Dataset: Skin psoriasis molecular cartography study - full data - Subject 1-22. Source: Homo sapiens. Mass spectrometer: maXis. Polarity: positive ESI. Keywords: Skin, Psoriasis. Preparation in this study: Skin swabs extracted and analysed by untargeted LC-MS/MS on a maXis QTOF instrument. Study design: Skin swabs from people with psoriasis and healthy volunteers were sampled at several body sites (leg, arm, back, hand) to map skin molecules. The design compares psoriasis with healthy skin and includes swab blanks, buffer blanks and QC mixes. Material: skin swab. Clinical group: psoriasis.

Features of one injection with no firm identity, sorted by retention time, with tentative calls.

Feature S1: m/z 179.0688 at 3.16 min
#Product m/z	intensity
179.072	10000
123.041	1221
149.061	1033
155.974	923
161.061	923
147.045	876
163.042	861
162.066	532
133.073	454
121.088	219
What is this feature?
Tentative composition C10H11O3+. This scan alone may not settle the call.

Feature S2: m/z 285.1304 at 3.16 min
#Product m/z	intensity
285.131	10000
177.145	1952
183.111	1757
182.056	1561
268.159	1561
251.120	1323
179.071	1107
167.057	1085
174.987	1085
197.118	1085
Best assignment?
Composition C12H22NaO6+; not identified further. This ion alone may not settle the call.

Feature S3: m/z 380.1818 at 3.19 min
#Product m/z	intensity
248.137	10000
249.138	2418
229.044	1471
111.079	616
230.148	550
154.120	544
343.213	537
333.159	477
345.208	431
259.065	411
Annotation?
Ion C18H26N3O6+, likely [M+H]+ of C18H25N3O6; structure open. This scan alone may not settle the call.
Chance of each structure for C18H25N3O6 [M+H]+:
- 0.35 CCCCCC(=O)Cc1cnc2ccn(C3OC(CO)C(O)C3O)c(=O)n12
- 0.65 something else
Assigned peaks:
- m/z 230.148 C10H20N3O3+
- m/z 229.044 C8H9N2O6+

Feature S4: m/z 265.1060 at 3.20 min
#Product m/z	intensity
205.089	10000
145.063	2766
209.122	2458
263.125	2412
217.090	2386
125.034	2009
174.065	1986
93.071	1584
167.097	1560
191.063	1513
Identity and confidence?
Tentative composition C14H17O5+. This scan alone may not settle the call. Much of the strong signal is not assigned to this ion.

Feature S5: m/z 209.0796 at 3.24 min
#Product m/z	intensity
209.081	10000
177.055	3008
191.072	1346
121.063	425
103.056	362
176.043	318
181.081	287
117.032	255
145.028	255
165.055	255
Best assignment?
Ion C11H13O4+, likely [M+H]+ of C11H12O4; structure open. This scan alone may not settle the call.
Chance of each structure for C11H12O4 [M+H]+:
- 0.13 Sinapaldehyde, COc1cc(C=CC=O)cc(OC)c1O
- 0.87 something else
Assigned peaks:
- m/z 209.081 C11H13O4+ (precursor)
- m/z 177.055 C10H9O3+
- m/z 165.055 C9H9O3+
- m/z 145.028 C9H5O2+
- m/z 117.032 C8H5O+

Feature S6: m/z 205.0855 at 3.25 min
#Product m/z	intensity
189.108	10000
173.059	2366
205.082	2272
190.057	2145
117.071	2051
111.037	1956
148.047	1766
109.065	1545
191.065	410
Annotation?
Composition C12H13O3+; not identified further. This scan alone may not settle the call. Much of the strong signal is not assigned to this ion.

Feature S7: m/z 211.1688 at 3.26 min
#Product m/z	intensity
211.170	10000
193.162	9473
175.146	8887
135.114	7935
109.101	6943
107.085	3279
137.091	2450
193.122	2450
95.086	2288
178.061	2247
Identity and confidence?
Composition C13H23O2+; not identified further. This scan alone may not settle the call.

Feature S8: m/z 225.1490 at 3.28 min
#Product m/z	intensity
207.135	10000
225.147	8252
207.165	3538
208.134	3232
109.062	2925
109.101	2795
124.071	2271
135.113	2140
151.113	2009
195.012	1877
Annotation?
Composition C13H21O3+; not identified further. This scan alone may not settle the call.

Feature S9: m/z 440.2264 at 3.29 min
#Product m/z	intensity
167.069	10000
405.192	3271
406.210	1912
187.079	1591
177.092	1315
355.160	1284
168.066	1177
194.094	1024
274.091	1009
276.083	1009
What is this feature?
Ion C22H34NO8+, likely [M+NH4]+ of C22H30O8; structure open.
Chance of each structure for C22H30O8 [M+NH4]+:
- 0.38 5,5'-Dimethoxysecoisolariciresinol, COc1cc(CC(CO)C(CO)Cc2cc(OC)c(O)c(OC)c2)cc(OC)c1O
- 0.62 something else
Assigned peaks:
- m/z 405.192 C22H29O7+
- m/z 355.160 C17H25NO7+•
- m/z 276.083 C11H16O8+•
- m/z 274.091 C11H16NO7+
- m/z 194.094 C11H14O3+•
- m/z 177.092 C11H13O2+
- m/z 168.066 C8H10NO3+
- m/z 167.069 C9H11O3+

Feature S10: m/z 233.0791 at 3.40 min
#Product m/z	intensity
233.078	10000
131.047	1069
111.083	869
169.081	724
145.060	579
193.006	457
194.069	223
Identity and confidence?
Tentative composition C11H14NaO4+. This scan alone may not settle the call.

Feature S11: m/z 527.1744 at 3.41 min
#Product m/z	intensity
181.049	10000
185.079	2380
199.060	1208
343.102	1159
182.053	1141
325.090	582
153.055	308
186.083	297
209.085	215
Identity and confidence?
Tentatively COc1cc(C(=O)OCC2OC(Oc3cc(OC)c(OC)c(OC)c3)C(O)C(O)C2O)cc(OC)c1O or a related isomer (C24H30O13, [M+H]+). Class: Tannins.
Chance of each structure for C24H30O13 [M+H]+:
- 0.12 COc1cc(C(=O)OCC2OC(Oc3cc(OC)c(OC)c(OC)c3)C(O)C(O)C2O)cc(OC)c1O
- 0.04 COc1cc(OC)c(OC2OC(COC(=O)c3cc(OC)c(O)c(OC)c3)C(O)C(O)C2O)c(OC)c1 (in silico)
- 0.84 something else
Assigned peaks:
- m/z 343.102 C15H19O9+
- m/z 325.090 C15H17O8+
- m/z 199.060 C9H11O5+
- m/z 185.079 C9H13O4+
- m/z 181.049 C9H9O4+

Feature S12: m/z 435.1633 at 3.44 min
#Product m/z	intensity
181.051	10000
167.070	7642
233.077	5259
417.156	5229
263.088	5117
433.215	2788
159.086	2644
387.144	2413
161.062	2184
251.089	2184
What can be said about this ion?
Tentative composition C22H27O9+. This scan alone may not settle the call. Much of the strong signal is not assigned to this ion.

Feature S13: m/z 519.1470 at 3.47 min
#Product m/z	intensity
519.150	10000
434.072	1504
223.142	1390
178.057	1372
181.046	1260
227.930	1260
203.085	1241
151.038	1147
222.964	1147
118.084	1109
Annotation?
Composition C23H28NaO12+; not identified further. This ion alone may not settle the call.

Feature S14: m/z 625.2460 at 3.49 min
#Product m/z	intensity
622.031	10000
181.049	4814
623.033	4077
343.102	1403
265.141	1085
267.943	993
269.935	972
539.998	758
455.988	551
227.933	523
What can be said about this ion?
Tentative composition C30H41O14+. Much of the strong signal is not assigned to this ion.

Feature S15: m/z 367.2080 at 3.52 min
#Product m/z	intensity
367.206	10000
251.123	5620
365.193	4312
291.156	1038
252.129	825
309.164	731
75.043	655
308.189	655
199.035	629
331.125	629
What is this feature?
Tentative composition C18H32NaO6+.

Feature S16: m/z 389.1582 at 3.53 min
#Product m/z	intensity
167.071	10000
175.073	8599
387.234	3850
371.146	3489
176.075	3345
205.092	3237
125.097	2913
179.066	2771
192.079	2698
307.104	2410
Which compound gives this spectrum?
Composition C21H25O7+; not identified further. This scan alone may not settle the call. Much of the strong signal is not assigned to this ion.

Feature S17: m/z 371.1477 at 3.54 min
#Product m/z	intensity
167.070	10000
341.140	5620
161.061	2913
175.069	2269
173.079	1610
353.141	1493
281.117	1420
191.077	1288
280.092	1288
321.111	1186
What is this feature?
Tentative composition C21H23O6+.
Assigned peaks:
- m/z 341.140 C20H21O5+
- m/z 321.111 C20H17O4+
- m/z 281.117 C18H17O3+
- m/z 280.092 C14H16O6+•
- m/z 167.070 C9H11O3+

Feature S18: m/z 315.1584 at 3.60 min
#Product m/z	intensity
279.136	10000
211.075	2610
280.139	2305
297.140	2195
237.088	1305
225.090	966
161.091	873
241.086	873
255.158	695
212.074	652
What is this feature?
Ion C19H23O4+, likely [M+H]+ of C19H22O4; structure open.
Assigned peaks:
- m/z 279.136 C19H19O2+
- m/z 241.086 C15H13O3+
- m/z 225.090 C15H13O2+
- m/z 211.075 C14H11O2+

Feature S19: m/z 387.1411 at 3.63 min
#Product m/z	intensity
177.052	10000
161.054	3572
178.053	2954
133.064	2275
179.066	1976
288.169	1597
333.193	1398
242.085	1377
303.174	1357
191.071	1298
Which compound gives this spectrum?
Tentative composition C21H23O7+. This scan alone may not settle the call. Much of the strong signal is not assigned to this ion.

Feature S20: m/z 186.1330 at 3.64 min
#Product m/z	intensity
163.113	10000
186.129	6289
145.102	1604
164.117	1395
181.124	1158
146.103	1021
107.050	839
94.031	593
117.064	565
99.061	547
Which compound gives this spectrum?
No confident formula. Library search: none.

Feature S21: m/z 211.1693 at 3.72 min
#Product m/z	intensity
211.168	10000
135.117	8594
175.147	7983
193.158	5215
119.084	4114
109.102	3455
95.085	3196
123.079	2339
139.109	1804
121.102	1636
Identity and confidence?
Ion C13H23O2+, likely [M+H]+ of C13H22O2; structure open.
Assigned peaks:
- m/z 211.168 C13H23O2+ (precursor)
- m/z 193.158 C13H21O+
- m/z 175.147 C13H19+
- m/z 135.117 C10H15+
- m/z 121.102 C9H13+
- m/z 109.102 C8H13+
- m/z 95.085 C7H11+

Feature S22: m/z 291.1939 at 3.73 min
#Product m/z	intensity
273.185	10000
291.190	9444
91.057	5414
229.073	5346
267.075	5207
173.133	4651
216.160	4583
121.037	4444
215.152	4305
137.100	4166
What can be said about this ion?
Neutral losses: H2O to 273.185, C2H5NO2 to 216.160. No confident formula. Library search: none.

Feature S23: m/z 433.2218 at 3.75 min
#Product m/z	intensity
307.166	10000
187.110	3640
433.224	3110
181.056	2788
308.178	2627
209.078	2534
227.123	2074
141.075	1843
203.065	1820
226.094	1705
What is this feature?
Tentative composition C24H33O7+. This scan alone may not settle the call. Much of the strong signal is not assigned to this ion.

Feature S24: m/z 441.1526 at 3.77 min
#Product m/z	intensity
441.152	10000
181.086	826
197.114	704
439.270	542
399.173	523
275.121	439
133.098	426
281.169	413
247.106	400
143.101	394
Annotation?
Tentative composition C22H26NaO8+. This scan alone may not settle the call.

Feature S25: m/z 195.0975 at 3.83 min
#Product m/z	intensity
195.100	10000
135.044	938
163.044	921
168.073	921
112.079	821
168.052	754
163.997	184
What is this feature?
Tentative composition C9H16NaO3+. This scan alone may not settle the call.

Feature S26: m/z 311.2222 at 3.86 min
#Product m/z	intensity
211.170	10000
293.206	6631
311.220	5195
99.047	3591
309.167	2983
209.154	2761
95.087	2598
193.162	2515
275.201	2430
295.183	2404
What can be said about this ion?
Ion C18H31O4+, likely [M+H]+ of C18H30O4; structure open. Much of the strong signal is not assigned to this ion.

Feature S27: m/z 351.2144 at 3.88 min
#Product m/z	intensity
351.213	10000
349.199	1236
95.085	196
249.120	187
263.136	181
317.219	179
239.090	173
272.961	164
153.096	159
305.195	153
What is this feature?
Tentative composition C20H31O5+. This scan alone may not settle the call.

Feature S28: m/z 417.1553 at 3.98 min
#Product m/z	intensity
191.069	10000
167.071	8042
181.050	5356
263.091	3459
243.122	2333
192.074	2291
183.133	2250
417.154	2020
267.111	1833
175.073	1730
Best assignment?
Tentative composition C22H25O8+.

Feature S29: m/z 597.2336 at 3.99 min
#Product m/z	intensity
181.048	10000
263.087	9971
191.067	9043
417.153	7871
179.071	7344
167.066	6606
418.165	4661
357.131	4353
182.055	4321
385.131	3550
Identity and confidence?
Composition C32H37O11+; not identified further.

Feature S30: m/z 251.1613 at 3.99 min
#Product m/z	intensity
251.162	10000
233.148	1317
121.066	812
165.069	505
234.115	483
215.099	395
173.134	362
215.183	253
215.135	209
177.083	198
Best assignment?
Tentative composition C13H24NaO3+. This scan alone may not settle the call.

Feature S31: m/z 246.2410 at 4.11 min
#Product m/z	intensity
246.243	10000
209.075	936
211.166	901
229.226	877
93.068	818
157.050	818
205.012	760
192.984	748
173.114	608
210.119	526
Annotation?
Tentative composition C14H32NO2+. This scan alone may not settle the call.

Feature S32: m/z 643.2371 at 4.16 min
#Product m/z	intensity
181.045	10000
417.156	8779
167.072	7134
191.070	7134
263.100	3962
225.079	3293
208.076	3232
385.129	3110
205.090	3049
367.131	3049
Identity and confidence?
Ion C33H39O13+, likely [M+H]+ of C33H38O13; structure open. Much of the strong signal is not assigned to this ion.

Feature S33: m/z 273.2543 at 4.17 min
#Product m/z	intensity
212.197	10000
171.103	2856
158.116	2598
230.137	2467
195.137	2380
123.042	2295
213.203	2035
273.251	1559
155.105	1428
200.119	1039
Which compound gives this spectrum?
Tentative composition C15H33N2O2+. This scan alone may not settle the call. Much of the strong signal is not assigned to this ion.

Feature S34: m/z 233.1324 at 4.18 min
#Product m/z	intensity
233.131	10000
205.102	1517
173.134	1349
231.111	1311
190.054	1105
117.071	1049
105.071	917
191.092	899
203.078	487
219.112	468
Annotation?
Tentative composition C18H17+.
